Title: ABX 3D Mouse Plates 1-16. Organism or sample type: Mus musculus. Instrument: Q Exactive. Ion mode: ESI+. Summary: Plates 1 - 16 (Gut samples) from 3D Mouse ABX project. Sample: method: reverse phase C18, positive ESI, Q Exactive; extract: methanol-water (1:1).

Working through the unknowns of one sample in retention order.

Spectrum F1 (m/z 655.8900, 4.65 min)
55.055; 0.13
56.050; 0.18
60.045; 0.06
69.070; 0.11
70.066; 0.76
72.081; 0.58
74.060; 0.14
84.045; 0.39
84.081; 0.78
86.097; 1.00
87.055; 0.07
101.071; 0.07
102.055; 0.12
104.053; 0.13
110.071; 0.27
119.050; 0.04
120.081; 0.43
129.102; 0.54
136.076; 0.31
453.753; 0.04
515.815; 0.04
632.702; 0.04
Small ions: 136.076 C8H10NO+, 129.102 C6H13N2O+, 120.081 C8H10N+, 110.071 C5H8N3+, 102.055 C4H8NO2+, 101.071 C4H9N2O+, 87.055 C3H7N2O+, 86.097 C5H12N+, 84.081 C5H10N+, 84.045 C4H6NO+, 74.060 C3H8NO+, 72.081 C4H10N+, 70.066 C4H8N+, 69.070 C5H9+, 60.045 C2H6NO+, 56.050 C3H6N+, 55.055 C4H7+. Often a marker: 136.076 (tyrosine immonium), 120.081 (phenylalanine immonium), 110.071 (histidine immonium); isomers are possible.

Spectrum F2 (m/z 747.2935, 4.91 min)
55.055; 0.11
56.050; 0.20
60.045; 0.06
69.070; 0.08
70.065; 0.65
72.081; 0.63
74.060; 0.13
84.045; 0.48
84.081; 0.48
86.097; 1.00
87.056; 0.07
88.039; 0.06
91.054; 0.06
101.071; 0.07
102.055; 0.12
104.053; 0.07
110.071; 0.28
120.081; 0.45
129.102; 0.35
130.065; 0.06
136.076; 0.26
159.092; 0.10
Small ions: 159.092 C10H11N2+, 136.076 C8H10NO+, 130.065 C9H8N+, 129.102 C6H13N2O+, 120.081 C8H10N+, 110.071 C5H8N3+, 102.055 C4H8NO2+, 101.071 C4H9N2O+, 91.054 C7H7+, 88.039 C3H6NO2+, 87.056 C3H7N2O+, 86.097 C5H12N+, 84.081 C5H10N+, 84.045 C4H6NO+, 74.060 C3H8NO+, 72.081 C4H10N+, 70.065 C4H8N+, 69.070 C5H9+, 60.045 C2H6NO+, 56.050 C3H6N+, 55.055 C4H7+. Often a marker: 136.076 (tyrosine immonium), 120.081 (phenylalanine immonium), 110.071 (histidine immonium); isomers are possible. Ranked ion formulas (unconfirmed): C31H47N4O17+ (97% of fragment height).

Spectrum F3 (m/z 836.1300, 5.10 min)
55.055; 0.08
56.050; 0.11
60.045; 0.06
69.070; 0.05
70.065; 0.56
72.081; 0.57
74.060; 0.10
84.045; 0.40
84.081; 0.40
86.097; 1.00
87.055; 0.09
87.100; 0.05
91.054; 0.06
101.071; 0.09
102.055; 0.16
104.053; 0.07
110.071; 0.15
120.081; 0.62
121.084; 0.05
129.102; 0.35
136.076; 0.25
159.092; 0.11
Small ions: 159.092 C10H11N2+, 136.076 C8H10NO+, 129.102 C6H13N2O+, 120.081 C8H10N+, 110.071 C5H8N3+, 102.055 C4H8NO2+, 101.071 C4H9N2O+, 91.054 C7H7+, 87.055 C3H7N2O+, 86.097 C5H12N+, 84.081 C5H10N+, 84.045 C4H6NO+, 74.060 C3H8NO+, 72.081 C4H10N+, 70.065 C4H8N+, 69.070 C5H9+, 60.045 C2H6NO+, 56.050 C3H6N+, 55.055 C4H7+. Often a marker: 136.076 (tyrosine immonium), 120.081 (phenylalanine immonium), 86.097 (leucine or isoleucine immonium); isomers are possible.

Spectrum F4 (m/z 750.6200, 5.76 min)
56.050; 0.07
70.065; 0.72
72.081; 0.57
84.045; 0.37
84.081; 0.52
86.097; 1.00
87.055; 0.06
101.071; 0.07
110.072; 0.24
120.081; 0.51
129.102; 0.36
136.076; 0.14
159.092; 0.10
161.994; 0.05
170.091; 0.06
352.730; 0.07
Small ions: 159.092 C10H11N2+, 136.076 C8H10NO+, 129.102 C6H13N2O+, 120.081 C8H10N+, 110.072 C5H8N3+, 101.071 C4H9N2O+, 87.055 C3H7N2O+, 86.097 C5H12N+, 84.081 C5H10N+, 84.045 C4H6NO+, 72.081 C4H10N+, 70.065 C4H8N+, 56.050 C3H6N+. Often a marker: 120.081 (phenylalanine immonium), 110.072 (histidine immonium), 86.097 (leucine or isoleucine immonium); isomers are possible. Ranked ion formulas (unconfirmed): C40H84N3O9+ (94% of fragment height).

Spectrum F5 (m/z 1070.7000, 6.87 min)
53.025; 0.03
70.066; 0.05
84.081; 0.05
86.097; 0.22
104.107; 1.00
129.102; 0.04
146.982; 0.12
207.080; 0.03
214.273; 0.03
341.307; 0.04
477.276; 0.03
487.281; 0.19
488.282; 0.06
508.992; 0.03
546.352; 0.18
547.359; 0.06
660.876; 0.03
Small ions: 104.107 C5H14NO+, 86.097 C5H12N+. Often a marker: 104.107 (choline), 86.097 (leucine or isoleucine immonium); isomers are possible.
